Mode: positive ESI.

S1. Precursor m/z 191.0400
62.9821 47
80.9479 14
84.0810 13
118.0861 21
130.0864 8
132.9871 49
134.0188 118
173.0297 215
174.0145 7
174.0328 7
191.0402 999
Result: Precursor loses H2O to 173.0297. Observed at 0.3 min.

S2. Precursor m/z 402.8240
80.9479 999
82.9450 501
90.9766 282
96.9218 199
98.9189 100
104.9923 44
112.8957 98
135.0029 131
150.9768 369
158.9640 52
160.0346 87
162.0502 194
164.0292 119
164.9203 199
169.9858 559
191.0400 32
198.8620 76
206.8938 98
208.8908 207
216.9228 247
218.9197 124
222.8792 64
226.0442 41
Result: Reads as inorganic or metal-containing ion. Observed at 0.3 min.

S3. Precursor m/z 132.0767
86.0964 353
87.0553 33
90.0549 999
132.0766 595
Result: Likely Creatine, CN(CC(=O)O)C(=N)N (C4H9N3O2, [M+H]+). Likely class: Carboxylic acids and derivatives. Observed at 0.3 min.
Candidates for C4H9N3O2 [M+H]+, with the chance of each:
  Creatine, CN(CC(=O)O)C(=N)N: 89%
  something else: 11%
Peak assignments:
  132.0766 = precursor
  90.0549 = C3H8NO2+ (CH2N2 lost)

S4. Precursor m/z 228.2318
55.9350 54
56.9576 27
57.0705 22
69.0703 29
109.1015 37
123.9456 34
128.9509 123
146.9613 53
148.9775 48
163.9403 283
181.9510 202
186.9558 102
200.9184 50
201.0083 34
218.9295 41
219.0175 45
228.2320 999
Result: Reads as inorganic or metal-containing ion. Observed at 0.2 min.

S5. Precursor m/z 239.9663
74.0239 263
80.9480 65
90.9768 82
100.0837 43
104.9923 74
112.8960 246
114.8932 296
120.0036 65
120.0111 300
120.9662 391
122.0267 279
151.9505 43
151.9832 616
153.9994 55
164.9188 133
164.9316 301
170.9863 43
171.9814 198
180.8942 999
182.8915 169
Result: Reads as inorganic or metal-containing ion. Observed at 0.2 min.

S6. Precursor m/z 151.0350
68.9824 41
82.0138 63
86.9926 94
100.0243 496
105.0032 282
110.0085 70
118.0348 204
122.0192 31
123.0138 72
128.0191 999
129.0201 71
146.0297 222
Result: Reads as magnesium adduct ion (MgC5H7N2O2+). Observed at 0.2 min.

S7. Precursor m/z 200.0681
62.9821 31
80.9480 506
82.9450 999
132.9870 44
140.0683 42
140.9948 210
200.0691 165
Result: Tentative composition C7H15KNO3+. Another ion of the same compound would help confirm this. Much of the strong signal is not assigned to this ion. Observed at 0.3 min.

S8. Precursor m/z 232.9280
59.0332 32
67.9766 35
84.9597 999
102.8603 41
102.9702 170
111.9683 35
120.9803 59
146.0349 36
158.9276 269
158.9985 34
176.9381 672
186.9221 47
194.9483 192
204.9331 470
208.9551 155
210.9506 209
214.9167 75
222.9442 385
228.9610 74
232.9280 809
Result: Reads as inorganic or metal-containing ion. Observed at 0.2 min.

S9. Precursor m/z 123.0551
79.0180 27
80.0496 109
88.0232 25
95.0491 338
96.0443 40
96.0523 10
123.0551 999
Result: Ion formula C6H7N2O+; adduct and structure open. Observed at 0.3 min.

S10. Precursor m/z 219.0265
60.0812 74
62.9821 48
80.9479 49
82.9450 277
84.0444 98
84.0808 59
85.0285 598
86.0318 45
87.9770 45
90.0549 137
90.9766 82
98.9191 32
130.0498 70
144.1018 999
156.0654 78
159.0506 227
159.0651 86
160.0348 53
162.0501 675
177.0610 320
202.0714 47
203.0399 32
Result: Tentative composition C6H12KO6+. Another ion of the same compound would help confirm this. Much of the strong signal is not assigned to this ion. Observed at 0.3 min.

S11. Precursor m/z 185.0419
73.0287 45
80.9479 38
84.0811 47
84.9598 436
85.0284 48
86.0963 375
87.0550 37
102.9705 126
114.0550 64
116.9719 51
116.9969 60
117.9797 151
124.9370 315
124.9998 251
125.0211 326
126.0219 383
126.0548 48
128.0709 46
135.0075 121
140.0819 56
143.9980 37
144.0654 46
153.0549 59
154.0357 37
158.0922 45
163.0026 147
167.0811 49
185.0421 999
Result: Precursor loses C2H4O2 to 125.0211. Small ions: 85.0284 C4H5O2+, 73.0287 C3H5O2+. Observed at 0.3 min.

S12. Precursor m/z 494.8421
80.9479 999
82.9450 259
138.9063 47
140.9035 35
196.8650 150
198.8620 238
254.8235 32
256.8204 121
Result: Reads as inorganic or metal-containing ion. Observed at 0.3 min.

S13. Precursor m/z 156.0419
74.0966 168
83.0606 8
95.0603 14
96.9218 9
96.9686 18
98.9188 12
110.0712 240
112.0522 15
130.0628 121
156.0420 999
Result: Reads as inorganic or metal-containing ion. A better scan would help confirm this. Observed at 0.2 min.

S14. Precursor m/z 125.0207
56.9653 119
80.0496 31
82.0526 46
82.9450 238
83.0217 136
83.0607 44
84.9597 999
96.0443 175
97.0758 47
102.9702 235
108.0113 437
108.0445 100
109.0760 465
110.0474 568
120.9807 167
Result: No confident match or formula. Observed at 0.3 min.

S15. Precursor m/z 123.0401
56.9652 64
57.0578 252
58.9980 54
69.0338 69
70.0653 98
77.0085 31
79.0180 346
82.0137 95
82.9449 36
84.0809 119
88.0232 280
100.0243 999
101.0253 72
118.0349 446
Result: Reads as magnesium adduct ion (MgC4H7N2O+). Observed at 0.2 min.

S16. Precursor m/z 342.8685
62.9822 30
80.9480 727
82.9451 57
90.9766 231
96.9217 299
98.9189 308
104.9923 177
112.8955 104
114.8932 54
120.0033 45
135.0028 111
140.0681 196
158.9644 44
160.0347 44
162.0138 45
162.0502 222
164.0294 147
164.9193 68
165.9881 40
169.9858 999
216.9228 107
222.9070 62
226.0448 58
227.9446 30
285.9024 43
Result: Reads as inorganic or metal-containing ion. A better scan would help confirm this. Observed at 0.3 min.

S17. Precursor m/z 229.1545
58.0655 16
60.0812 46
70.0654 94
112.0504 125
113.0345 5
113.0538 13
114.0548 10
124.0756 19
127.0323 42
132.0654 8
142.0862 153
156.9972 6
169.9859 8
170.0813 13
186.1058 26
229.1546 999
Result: Likely Tmap, CC(C(=O)N1CCCC1C(=O)[O-])[N+](C)(C)C (C11H21N2O3, [M]+). Observed at 0.3 min.
Candidates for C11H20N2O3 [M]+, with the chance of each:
  Tmap, CC(C(=O)N1CCCC1C(=O)[O-])[N+](C)(C)C: 70%
  something else: 30%
Peak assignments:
  229.1546 = precursor
  170.0813 = C8H12NO3+ (C3H9N lost)
  142.0862 = C7H12NO2+ (C4H9NO lost)
  132.0654 = C5H10NO3+ (C6H11N lost)
  124.0756 = C7H10NO+ (C4H11NO2 lost)
  70.0654 = C4H8N+ pyrrolinium (proline/pyrrolidine immonium)
  60.0812 = C3H10N+ protonated trimethylamine
  58.0655 = C3H8N+ (C8H13NO3 lost)

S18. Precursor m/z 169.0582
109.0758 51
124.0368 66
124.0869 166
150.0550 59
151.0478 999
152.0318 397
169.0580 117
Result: Likely Glutamine, NC(=O)CCC(N)C(=O)O (C5H10N2O3, [M+Na]+). Likely class: Carboxylic acids and derivatives. Observed at 0.3 min.
Candidates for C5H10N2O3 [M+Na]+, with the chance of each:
  Glutamine, NC(=O)CCC(N)C(=O)O: 82%
  something else: 18%
Peak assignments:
  169.0580 = precursor
  152.0318 = C5H7NNaO3+ (NH3 lost)
  151.0478 = C5H8N2NaO2+ (H2O lost)
  124.0368 = C4H7NNaO2+ (CH3NO lost)

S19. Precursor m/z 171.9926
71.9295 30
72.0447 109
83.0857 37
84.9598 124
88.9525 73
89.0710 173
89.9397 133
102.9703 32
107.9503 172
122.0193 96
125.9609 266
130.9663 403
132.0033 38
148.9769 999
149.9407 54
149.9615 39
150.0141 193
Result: Reads as inorganic or metal-containing ion. Observed at 0.2 min.
